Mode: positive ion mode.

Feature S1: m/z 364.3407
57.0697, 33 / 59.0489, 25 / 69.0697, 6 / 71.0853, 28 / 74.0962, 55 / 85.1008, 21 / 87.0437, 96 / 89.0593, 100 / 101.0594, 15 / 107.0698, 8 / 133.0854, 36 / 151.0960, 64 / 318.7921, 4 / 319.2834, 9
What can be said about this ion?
Ion formula probably C20H46NO4+. Retention 1138 s.
Peaks:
319.2834 = C18H39O4+ loss of C2H7N
151.0960 = C6H15O4+
107.0698 = C4H11O3+
101.0594 = C5H9O2+
87.0437 = C4H7O2+
85.1008 = C6H13+
71.0853 = C5H11+
69.0697 = C5H9+
59.0489 = C3H7O+
57.0697 = C4H9+

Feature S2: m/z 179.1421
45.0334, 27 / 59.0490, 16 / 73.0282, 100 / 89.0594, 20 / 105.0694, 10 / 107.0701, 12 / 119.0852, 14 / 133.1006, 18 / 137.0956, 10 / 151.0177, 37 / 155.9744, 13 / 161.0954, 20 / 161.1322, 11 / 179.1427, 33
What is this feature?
C12H19O+; most likely C12H18O as [M+H]+. No structure assigned. Retention 1139 s.

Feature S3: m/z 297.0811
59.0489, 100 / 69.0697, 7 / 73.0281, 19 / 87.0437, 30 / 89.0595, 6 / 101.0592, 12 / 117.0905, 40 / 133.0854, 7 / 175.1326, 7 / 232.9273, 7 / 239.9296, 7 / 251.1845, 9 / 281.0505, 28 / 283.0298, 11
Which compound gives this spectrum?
Fragments with one fitting formula: 133.0854 C6H13O3+, 101.0592 C5H9O2+, 89.0595 C4H9O2+, 87.0437 C4H7O2+, 73.0281 C3H5O2+, 69.0697 C5H9+, 59.0489 C3H7O+. No confident formula. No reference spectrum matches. Retention 1139 s.

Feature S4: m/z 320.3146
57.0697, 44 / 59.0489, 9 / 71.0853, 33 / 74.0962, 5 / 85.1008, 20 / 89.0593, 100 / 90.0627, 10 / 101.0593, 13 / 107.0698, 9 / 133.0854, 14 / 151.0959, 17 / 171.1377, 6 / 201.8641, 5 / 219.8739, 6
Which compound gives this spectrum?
Ion formula probably C18H42NO3+. Retention 1139 s.
Structure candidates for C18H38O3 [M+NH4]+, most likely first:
0.23 2-(2-tetradecoxyethoxy)ethanol, CCCCCCCCCCCCCCOCCOCCO
0.77 other
Peaks:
171.1377 = C10H19O2+ loss of C8H23NO
107.0698 = C4H11O3+
101.0593 = C5H9O2+
85.1008 = C6H13+
71.0853 = C5H11+
59.0489 = C3H7O+
57.0697 = C4H9+

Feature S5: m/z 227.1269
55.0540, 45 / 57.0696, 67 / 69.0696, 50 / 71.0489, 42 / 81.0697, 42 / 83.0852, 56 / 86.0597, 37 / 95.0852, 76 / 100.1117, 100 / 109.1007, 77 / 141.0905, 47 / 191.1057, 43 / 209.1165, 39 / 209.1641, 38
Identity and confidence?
C12H19O4+; most likely C12H18O4 as [M+H]+. No structure assigned. Retention 1138 s.
Peaks:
209.1165 = C12H17O3+ loss of H2O
191.1057 = C12H15O2+ loss of 2 H2O
141.0905 = C8H13O2+ loss of C4H6O2
109.1007 = C8H13+ loss of C4H6O4
95.0852 = C7H11+ loss of C5H8O4
83.0852 = C6H11+ loss of C6H8O4
81.0697 = C6H9+ loss of C6H10O4
71.0489 = C4H7O+ loss of C8H12O3
69.0696 = C5H9+ loss of C7H10O4
57.0696 = C4H9+ loss of C8H10O4
55.0540 = C4H7+ loss of C8H12O4

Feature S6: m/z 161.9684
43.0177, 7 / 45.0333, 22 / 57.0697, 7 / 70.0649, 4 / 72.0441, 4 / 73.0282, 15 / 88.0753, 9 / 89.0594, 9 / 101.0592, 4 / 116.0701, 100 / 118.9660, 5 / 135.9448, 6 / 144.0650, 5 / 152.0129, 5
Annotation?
No confident formula. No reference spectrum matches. Retention 1135 s.

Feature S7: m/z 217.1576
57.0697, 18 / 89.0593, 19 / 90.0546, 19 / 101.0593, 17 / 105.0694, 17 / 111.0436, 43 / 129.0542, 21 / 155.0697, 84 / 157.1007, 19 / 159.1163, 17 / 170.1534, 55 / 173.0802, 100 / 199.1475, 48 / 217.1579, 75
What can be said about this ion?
Ion formula probably C15H21O+. Some main peaks are unassigned, so the spectrum may be mixed. Retention 1129 s.

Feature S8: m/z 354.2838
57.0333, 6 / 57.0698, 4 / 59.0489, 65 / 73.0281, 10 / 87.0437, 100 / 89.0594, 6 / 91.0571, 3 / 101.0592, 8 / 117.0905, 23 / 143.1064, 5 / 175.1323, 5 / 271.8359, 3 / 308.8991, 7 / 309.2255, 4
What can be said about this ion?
C17H40NO6+; most likely C17H36O6 as [M+NH4]+. No structure assigned. Retention 1132 s.
Structure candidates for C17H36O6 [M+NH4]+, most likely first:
0.10 CCOCC(C)OCC(C)OCC(C)OCC(C)OCC(C)O
0.04 CCOC(C)COC(C)COC(C)COC(C)COC(C)CO
0.86 other
Peaks:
175.1323 = C9H19O3+ loss of C8H21NO3
143.1064 = C8H15O2+
117.0905 = C6H13O2+
101.0592 = C5H9O2+
89.0594 = C4H9O2+
87.0437 = C4H7O2+
73.0281 = C3H5O2+
59.0489 = C3H7O+
57.0333 = C3H5O+

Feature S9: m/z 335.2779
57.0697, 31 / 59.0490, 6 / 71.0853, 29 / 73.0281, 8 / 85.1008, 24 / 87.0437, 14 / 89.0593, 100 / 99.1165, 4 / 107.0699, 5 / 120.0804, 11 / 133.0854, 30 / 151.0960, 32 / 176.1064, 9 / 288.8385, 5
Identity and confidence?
Ranked ion formulas (unconfirmed): C18H39O5+ (83% of fragment height). The first would be C18H38O5 as [M+H]+. Under C18H39O5+: fragments: 151.0960 C6H15O4+, 107.0699 C4H11O3+, 87.0437 C4H7O2+, 85.1008 C6H13+, 73.0281 C3H5O2+, 71.0853 C5H11+, 59.0490 C3H7O+, 57.0697 C4H9+. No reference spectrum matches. Retention 1135 s.

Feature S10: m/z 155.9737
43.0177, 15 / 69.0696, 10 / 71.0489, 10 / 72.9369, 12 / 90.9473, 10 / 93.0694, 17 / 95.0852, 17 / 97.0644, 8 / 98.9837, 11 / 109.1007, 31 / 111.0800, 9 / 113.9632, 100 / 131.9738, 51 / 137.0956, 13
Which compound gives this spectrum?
Likely iron adduct ion: FeC4H6NO2+. Retention 1128 s.

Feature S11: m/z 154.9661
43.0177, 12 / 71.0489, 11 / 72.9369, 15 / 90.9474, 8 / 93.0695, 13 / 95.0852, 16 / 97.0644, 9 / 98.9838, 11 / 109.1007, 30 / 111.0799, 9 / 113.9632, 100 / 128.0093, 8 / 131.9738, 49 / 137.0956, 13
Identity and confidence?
Likely iron adduct ion: FeC4H5NO2+. Retention 1135 s.

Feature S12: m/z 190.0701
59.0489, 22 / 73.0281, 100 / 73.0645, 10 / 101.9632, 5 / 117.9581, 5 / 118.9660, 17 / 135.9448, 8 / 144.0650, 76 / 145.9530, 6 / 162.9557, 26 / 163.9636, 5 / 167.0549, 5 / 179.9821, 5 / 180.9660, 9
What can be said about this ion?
C7H12NO5+; most likely C7H11NO5 as [M+H]+. No structure assigned. Retention 1134 s.
Peaks:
144.0650 = C6H10NO3+ loss of CH2O2
73.0645 = C4H9O+ loss of C3H3NO4
73.0281 = C3H5O2+ loss of C4H7NO3
59.0489 = C3H7O+ loss of C4H5NO4

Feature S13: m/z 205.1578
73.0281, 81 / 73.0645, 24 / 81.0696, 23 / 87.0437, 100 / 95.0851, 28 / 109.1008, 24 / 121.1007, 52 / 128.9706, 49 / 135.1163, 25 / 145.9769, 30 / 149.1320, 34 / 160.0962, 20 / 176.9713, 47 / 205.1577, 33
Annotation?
Composition C14H21O+; not identified further. Some main peaks are unassigned, so the spectrum may be mixed. Retention 1129 s.

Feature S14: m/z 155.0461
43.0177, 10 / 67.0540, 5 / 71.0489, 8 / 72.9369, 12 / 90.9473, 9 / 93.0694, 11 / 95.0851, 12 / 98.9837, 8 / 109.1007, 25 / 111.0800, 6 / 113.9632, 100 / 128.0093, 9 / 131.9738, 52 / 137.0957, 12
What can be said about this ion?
Ion formula probably C4H12O4P+. The call may need more than this one scan. Some main peaks are unassigned, so the spectrum may be mixed. Retention 1134 s.

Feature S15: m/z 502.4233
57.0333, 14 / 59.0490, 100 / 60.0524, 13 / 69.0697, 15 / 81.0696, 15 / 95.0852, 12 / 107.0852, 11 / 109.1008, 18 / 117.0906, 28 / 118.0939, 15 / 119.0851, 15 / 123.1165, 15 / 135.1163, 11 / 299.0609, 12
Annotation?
C32H56NO3+; most likely C32H52O3 as [M+NH4]+. No structure assigned. Retention 1142 s.
Peaks:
135.1163 = C10H15+
123.1165 = C9H15+
119.0851 = C9H11+
117.0906 = C6H13O2+
109.1008 = C8H13+
107.0852 = C8H11+
95.0852 = C7H11+
81.0696 = C6H9+
69.0697 = C5H9+
59.0490 = C3H7O+
57.0333 = C3H5O+

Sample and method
Organism or sample type: Archangium primigenium
MS platform: Orbitrap Fusion
Method: Orbitrap Fusion
Study: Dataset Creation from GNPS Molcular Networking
Keywords: Archangium
